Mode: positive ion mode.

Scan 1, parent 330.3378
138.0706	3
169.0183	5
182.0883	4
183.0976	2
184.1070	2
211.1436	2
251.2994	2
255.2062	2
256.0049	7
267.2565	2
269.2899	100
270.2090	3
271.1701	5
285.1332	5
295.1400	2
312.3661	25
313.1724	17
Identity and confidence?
Best ion formula, uncertain: C20H44NO2+. Some main peaks are unassigned, so the spectrum may be mixed. Retention 10.1 min.

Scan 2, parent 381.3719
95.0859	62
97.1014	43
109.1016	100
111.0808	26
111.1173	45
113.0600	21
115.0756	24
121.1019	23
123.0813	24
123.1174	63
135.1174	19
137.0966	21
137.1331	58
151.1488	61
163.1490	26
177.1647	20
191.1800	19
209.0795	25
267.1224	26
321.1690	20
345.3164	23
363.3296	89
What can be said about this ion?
By mass alone: 163.1490 C12H19+, 151.1488 C11H19+, 137.1331 C10H17+, 137.0966 C9H13O+, 135.1174 C10H15+, 123.1174 C9H15+, 123.0813 C8H11O+, 121.1019 C9H13+, 113.0600 C6H9O2+, 111.1173 C8H15+, 111.0808 C7H11O+, 109.1016 C8H13+, 97.1014 C7H13+, 95.0859 C7H11+. Retention 10.0 min.

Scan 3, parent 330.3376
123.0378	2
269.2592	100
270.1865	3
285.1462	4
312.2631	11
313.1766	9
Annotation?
Ion formula C20H44NO2+; adduct and structure open. A better scan would help confirm this. Some main peaks are unassigned, so the spectrum may be mixed. Retention 9.7 min.

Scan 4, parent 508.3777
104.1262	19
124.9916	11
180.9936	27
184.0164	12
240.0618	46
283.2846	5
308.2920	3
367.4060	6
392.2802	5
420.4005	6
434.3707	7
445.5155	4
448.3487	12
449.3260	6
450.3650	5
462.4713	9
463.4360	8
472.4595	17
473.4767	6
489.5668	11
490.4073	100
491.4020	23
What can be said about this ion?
Best ion formula, uncertain: C26H55NO6P+. A better scan would help confirm this. Some main peaks are unassigned, so the spectrum may be mixed. Retention 10.2 min.

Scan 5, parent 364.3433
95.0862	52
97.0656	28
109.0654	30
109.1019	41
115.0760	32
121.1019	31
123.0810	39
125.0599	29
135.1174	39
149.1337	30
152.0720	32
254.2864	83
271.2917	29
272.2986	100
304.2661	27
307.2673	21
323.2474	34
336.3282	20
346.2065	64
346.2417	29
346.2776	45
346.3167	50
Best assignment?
Best ion formula, uncertain: C20H46NO4+. This ion alone may not settle the call. Retention 9.9 min.

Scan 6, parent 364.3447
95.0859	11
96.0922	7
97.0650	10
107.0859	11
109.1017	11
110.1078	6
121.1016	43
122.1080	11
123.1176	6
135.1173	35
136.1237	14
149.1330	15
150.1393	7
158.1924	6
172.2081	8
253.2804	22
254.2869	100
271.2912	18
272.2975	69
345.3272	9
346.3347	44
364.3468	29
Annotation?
Precursor loses H2O to 346.3347. By mass alone: 149.1330 C11H17+, 135.1173 C10H15+, 123.1176 C9H15+, 121.1016 C9H13+, 109.1017 C8H13+, 107.0859 C8H11+, 97.0650 C6H9O+, 95.0859 C7H11+. Retention 10.0 min.

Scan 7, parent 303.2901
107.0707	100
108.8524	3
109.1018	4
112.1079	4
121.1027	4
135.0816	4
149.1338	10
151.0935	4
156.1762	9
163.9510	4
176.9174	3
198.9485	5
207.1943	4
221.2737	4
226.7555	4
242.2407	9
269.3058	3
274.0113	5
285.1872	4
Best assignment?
Likely formula C18H38O3 ([M+H]+, ion C18H39O3+). A better scan would help confirm this. Retention 10.1 min.
Ranked candidates for C18H38O3 [M+H]+: 2-(2-tetradecoxyethoxy)ethanol, CCCCCCCCCCCCCCOCCOCCO 39%; not listed 61%
Peak formulas, by exact mass: m/z 107.0707 C4H11O3+; m/z 121.1027 C9H13+; m/z 149.1338 C11H17+

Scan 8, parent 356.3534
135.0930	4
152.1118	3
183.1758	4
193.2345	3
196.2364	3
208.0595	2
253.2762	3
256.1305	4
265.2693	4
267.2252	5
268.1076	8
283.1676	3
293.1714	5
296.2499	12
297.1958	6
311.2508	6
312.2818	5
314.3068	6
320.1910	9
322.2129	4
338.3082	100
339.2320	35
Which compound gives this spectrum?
Best ion formula, uncertain: C22H46NO2+. Retention 9.6 min.

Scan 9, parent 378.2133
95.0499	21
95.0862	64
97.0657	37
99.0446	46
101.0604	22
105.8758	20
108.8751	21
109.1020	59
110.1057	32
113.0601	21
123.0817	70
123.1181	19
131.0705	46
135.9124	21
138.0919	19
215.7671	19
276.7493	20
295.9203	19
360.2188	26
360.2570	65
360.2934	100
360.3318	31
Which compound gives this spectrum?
Best ion formula, uncertain: C17H32NO8+. The call may need more than this one scan. Retention 9.7 min.

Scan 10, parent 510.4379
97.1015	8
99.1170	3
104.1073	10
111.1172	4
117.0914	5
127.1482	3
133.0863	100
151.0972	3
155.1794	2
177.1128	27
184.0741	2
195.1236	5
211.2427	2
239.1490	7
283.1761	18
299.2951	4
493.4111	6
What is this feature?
Tentatively CCCCCCCCCCCCCCCOCCOCCOCCOCCOCCOCCO or a related isomer (C27H56O7, [M+NH4]+). Class: Organooxygen compounds. Retention 10.1 min.
Ranked candidates for C27H56O7 [M+NH4]+: CCCCCCCCCCCCCCCOCCOCCOCCOCCOCCOCCO 27%; not listed 73%
Peak formulas, by exact mass: m/z 97.1015 C7H13+; m/z 111.1172 C8H15+; m/z 117.0914 C6H13O2+; m/z 195.1236 C8H19O5+; m/z 239.1490 C10H23O6+; m/z 283.1761 C12H27O7+; m/z 493.4111 C27H57O7+

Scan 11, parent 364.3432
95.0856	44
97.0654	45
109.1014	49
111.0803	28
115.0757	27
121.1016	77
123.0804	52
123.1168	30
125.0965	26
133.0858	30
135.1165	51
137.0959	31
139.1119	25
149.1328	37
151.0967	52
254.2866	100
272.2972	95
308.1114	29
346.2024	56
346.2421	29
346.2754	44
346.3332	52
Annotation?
Best ion formula, uncertain: C20H46NO4+. Retention 9.8 min.
Peak formulas, by exact mass: m/z 95.0856 C7H11+; m/z 97.0654 C6H9O+; m/z 109.1014 C8H13+; m/z 111.0803 C7H11O+; m/z 115.0757 C6H11O2+; m/z 121.1016 C9H13+; m/z 123.0804 C8H11O+; m/z 123.1168 C9H15+; m/z 125.0965 C8H13O+; m/z 135.1165 C10H15+; m/z 137.0959 C9H13O+; m/z 139.1119 C9H15O+; m/z 149.1328 C11H17+; m/z 151.0967 C6H15O4+; m/z 346.3332 C20H44NO3+

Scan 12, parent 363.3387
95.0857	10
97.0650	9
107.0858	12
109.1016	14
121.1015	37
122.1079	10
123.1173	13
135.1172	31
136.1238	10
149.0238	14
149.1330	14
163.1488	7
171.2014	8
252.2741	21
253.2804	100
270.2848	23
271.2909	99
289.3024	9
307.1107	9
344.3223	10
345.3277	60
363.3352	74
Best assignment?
Precursor loses H2O to 345.3277. By mass alone: 163.1488 C12H19+, 149.1330 C11H17+, 135.1172 C10H15+, 123.1173 C9H15+, 121.1015 C9H13+, 109.1016 C8H13+, 107.0858 C8H11+, 97.0650 C6H9O+, 95.0857 C7H11+. Retention 10.1 min.

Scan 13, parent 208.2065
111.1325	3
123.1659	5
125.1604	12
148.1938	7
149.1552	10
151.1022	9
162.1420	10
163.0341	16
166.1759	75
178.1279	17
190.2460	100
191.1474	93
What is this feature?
Best ion formula, uncertain: C14H26N+. Some main peaks are unassigned, so the spectrum may be mixed. Retention 10.0 min.

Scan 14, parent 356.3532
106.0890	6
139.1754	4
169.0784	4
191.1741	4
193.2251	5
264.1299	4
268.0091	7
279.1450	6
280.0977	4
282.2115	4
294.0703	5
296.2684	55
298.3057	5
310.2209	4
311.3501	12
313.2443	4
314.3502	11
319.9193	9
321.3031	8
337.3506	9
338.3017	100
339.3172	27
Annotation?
Best ion formula, uncertain: C22H46NO2+. Some main peaks are unassigned, so the spectrum may be mixed. Retention 9.8 min.

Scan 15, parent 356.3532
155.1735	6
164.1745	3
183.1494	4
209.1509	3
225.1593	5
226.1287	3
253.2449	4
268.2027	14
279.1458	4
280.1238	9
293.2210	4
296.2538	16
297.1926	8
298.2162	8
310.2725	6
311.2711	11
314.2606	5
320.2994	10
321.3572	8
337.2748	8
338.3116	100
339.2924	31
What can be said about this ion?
Best ion formula, uncertain: C22H46NO2+. Some main peaks are unassigned, so the spectrum may be mixed. Retention 10.0 min.

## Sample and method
Organism: Homo sapiens
Acquired on: LTQ Orbitrap Velos
Preparation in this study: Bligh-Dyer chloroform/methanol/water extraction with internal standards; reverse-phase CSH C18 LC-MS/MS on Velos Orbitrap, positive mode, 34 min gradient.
Run details: treatment: mock infection; material: cells; strain: HEK293T-ACE2; time: 24 h
Project: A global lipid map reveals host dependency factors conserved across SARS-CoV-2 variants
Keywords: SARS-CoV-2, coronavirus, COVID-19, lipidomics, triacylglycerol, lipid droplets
